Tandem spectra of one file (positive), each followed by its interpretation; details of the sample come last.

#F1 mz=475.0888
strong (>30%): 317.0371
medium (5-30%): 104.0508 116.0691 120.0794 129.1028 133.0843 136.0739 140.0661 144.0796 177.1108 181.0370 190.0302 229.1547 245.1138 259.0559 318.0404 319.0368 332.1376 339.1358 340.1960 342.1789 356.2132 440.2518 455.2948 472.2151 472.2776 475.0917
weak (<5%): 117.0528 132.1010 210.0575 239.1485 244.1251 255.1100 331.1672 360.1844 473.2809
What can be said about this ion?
Fragments with one fitting formula: 129.1028 C6H13N2O+, 116.0691 C5H10NO2+. Retention time: 422 s.

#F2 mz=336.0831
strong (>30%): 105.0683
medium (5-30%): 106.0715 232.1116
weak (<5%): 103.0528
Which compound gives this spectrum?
Ranked ion formulas (unconfirmed): C15H18N3O2S2+ (95% of fragment height); C11H18N3O7S+ (87% of fragment height). Retention time: 478 s.

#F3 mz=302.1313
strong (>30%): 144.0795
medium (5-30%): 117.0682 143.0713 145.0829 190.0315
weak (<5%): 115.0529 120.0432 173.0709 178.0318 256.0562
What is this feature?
Ranked ion formulas (unconfirmed): C16H20N3OS+ (82% of fragment height). If right, neutral C16H19N3OS, [M+H]+. If C16H20N3OS+: peaks explained: 190.0315 C10H8NOS+, 144.0795 C10H10N+, 120.0432 C7H6NO+, 117.0682 C9H9+. Retention time: 555 s.

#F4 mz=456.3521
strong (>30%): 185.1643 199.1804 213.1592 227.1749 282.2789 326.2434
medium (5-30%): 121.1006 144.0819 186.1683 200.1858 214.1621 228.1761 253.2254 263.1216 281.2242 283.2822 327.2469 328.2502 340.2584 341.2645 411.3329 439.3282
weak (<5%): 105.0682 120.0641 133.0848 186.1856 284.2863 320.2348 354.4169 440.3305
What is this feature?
Likely formula C23H45N5O4 ([M+H]+, ion C23H46N5O4+). Confidence 0.80. Retention time: 573 s.
Annotated peaks: 439.3282 = C23H43N4O4+ (NH3 lost); 411.3329 = C22H43N4O3+ (CH3NO lost); 340.2584 = C18H34N3O3+; 282.2789 = C18H36NO+; 253.2254 = C15H29N2O+; 213.1592 = C11H21N2O2+; 199.1804 = C11H23N2O+; 185.1643 = C10H21N2O+; 121.1006 = C9H13+

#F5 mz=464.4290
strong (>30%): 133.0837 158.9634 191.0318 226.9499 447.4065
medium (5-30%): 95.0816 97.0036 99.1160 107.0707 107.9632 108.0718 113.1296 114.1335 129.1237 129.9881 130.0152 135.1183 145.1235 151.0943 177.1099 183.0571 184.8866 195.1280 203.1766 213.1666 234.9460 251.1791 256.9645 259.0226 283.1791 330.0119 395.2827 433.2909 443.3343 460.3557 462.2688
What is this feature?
Fragments with one fitting formula: 113.1296 C8H17+, 99.1160 C7H15+. Retention time: 888 s.

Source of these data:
Sample origin: Xenorhabdus
Acquired on: impact
Preparation in this study: Bacterial culture extracts analysed by UPLC-HRMS on a Bruker impact QTOF instrument.
Study: Xenorhabdus Photorhabdus GoetheUni
Keywords: Xenorhabdus, Photorhabus
Repository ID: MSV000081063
